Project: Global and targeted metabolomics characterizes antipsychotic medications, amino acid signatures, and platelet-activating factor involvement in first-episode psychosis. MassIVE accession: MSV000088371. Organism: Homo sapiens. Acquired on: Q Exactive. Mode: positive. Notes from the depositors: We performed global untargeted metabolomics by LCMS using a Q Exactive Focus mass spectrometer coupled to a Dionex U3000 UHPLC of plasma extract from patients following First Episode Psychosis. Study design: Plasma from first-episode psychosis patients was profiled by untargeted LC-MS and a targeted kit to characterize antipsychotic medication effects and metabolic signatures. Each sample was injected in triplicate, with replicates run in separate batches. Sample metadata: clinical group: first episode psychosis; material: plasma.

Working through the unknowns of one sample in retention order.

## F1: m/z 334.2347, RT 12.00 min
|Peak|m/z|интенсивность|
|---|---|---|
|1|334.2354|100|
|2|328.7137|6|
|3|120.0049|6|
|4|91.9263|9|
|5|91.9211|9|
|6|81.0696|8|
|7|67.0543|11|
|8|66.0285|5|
Tentatively the lipid Cer 18:2;O2 (C18H33NO3, [M+Na]+).

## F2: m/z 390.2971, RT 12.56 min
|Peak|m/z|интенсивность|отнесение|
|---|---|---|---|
|1|390.2973|100|C22H41NNaO3+ precursor|
|2|218.9871|3||
|3|184.0742|5||
|4|167.0344|3||
|5|149.0233|48||
|6|86.0965|4|C5H12N+|
|7|79.1099|3||
|8|71.0856|14|C5H11+|
|9|65.0387|13|C5H5+|
|10|57.0702|21|C4H9+|
The ion is C22H41NNaO3+. This ion alone may not settle the call. (p = 0.97)

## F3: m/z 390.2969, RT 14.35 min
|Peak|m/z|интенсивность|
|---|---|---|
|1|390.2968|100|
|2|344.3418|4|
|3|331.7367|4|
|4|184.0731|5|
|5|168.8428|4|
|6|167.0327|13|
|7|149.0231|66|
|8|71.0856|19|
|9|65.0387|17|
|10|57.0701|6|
The ion is C22H41NNaO3+. This ion alone may not settle the call.
